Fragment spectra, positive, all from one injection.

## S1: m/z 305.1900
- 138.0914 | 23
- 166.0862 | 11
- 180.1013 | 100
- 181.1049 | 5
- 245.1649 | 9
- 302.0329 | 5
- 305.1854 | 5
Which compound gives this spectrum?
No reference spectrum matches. No formula scored well. Observed at 3.5 min.

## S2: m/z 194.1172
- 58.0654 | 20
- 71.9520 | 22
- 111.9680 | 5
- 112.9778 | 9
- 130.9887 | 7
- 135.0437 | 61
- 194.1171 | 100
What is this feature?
Likely formula C11H16NO2 ([M]+, ion C11H16NO2+). Observed at 3.5 min.
Peak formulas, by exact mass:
58.0654 C3H8N+
135.0437 C8H7O2+ (loss of C3H9N)
194.1171 C11H16NO2+ precursor
Structure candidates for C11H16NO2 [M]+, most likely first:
48% (4-carboxyphenyl)methyl-trimethylazanium, C[N+](C)(C)Cc1ccc(C(=O)O)cc1
3% (3-carboxyphenyl)methyl-trimethylazanium, C[N+](C)(C)Cc1cccc(C(=O)O)c1
49% something else

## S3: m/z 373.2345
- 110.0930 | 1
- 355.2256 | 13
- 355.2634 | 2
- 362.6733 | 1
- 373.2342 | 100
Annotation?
The ion is C21H34NaO4+. A better scan would help confirm this. Observed at 3.8 min.

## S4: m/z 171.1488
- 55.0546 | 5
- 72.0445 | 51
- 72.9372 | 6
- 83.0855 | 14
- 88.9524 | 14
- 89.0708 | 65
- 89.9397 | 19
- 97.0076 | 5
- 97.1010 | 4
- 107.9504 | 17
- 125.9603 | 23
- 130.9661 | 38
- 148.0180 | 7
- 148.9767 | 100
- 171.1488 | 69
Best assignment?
Tentative composition C9H19N2O+. Observed at 3.9 min.

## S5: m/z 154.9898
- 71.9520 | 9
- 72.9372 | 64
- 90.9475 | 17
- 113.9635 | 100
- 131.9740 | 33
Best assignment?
Reads as inorganic or metal-containing ion. Observed at 3.9 min.

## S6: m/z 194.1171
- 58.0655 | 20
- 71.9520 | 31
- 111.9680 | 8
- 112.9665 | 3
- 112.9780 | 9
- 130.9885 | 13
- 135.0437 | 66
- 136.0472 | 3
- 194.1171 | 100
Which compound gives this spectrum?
Likely formula C11H16NO2 ([M]+, ion C11H16NO2+). Observed at 3.9 min.
Peak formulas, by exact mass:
58.0655 C3H8N+
135.0437 C8H7O2+ (loss of C3H9N)
194.1171 C11H16NO2+ precursor
Structure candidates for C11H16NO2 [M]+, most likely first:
48% (4-carboxyphenyl)methyl-trimethylazanium, C[N+](C)(C)Cc1ccc(C(=O)O)cc1
3% (3-carboxyphenyl)methyl-trimethylazanium, C[N+](C)(C)Cc1cccc(C(=O)O)c1
49% something else

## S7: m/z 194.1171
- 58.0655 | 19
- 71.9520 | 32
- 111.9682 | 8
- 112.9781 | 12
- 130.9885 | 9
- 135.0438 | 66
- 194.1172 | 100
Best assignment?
Likely formula C11H16NO2 ([M]+, ion C11H16NO2+). Observed at 4.1 min.
Peak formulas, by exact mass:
58.0655 C3H8N+
135.0438 C8H7O2+ (loss of C3H9N)
194.1172 C11H16NO2+ precursor
Structure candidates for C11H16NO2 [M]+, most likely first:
48% (4-carboxyphenyl)methyl-trimethylazanium, C[N+](C)(C)Cc1ccc(C(=O)O)cc1
3% (3-carboxyphenyl)methyl-trimethylazanium, C[N+](C)(C)Cc1cccc(C(=O)O)c1
49% something else

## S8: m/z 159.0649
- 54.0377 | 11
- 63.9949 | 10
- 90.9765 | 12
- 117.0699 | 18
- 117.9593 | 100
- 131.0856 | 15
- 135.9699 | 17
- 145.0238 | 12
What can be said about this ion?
Tentative composition C7H11O4+. A better scan would help confirm this. Observed at 4.1 min.

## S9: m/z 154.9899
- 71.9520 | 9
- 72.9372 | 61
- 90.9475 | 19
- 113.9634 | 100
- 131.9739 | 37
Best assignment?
Reads as inorganic or metal-containing ion. Observed at 4.2 min.

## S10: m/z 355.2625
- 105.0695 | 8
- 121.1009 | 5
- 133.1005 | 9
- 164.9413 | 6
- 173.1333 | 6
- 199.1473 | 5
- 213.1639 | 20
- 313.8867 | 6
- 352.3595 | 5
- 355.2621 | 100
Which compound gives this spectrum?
Likely formula C24H34O2 ([M+H]+, ion C24H35O2+). Observed at 4.2 min.
Peak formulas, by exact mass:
105.0695 C8H9+
121.1009 C9H13+
133.1005 C10H13+
199.1473 C15H19+
213.1639 C16H21+
355.2621 C24H35O2+ precursor
Structure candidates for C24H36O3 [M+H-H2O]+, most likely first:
15% Anagestone acetate, CC(=O)OC1(C(C)=O)CCC2C3CC(C)C4=CCCCC4(C)C3CCC21C
85% something else

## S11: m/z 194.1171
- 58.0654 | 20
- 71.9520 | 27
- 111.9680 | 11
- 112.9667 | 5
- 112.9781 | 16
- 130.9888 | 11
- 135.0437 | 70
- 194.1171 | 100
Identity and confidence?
Likely formula C11H16NO2 ([M]+, ion C11H16NO2+). Observed at 4.3 min.
Peak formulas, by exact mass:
58.0654 C3H8N+
135.0437 C8H7O2+ (loss of C3H9N)
194.1171 C11H16NO2+ precursor
Structure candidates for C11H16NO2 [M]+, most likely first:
48% (4-carboxyphenyl)methyl-trimethylazanium, C[N+](C)(C)Cc1ccc(C(=O)O)cc1
3% (3-carboxyphenyl)methyl-trimethylazanium, C[N+](C)(C)Cc1cccc(C(=O)O)c1
49% something else

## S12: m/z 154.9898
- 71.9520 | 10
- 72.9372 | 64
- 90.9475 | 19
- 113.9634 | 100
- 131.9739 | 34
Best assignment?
Reads as inorganic or metal-containing ion. Observed at 4.4 min.

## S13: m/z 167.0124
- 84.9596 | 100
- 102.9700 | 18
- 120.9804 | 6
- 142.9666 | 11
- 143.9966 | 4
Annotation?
Reads as inorganic or metal-containing ion. Observed at 4.5 min.

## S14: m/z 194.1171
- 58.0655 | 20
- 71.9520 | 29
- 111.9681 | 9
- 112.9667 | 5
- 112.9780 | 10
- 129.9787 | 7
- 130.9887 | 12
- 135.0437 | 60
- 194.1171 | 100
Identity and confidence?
Likely formula C11H16NO2 ([M]+, ion C11H16NO2+). Observed at 4.5 min.
Peak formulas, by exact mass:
58.0655 C3H8N+
135.0437 C8H7O2+ (loss of C3H9N)
194.1171 C11H16NO2+ precursor
Structure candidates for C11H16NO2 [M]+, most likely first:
48% (4-carboxyphenyl)methyl-trimethylazanium, C[N+](C)(C)Cc1ccc(C(=O)O)cc1
3% (3-carboxyphenyl)methyl-trimethylazanium, C[N+](C)(C)Cc1cccc(C(=O)O)c1
49% something else

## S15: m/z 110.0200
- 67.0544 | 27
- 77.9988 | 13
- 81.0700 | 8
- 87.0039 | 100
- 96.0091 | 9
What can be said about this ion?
Reads as magnesium adduct ion (MgC2H4N3O+). A better scan would help confirm this. Observed at 4.6 min.

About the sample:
Sample origin: Rattus
Instrument: Q Exactive
Preparation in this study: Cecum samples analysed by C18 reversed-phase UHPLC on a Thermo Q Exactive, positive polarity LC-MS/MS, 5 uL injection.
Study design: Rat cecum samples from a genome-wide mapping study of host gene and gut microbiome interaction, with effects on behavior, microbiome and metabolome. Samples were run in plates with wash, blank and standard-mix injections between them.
Material: cecum
Method: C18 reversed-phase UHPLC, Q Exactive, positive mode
Dataset: SEED - Rat Cecum
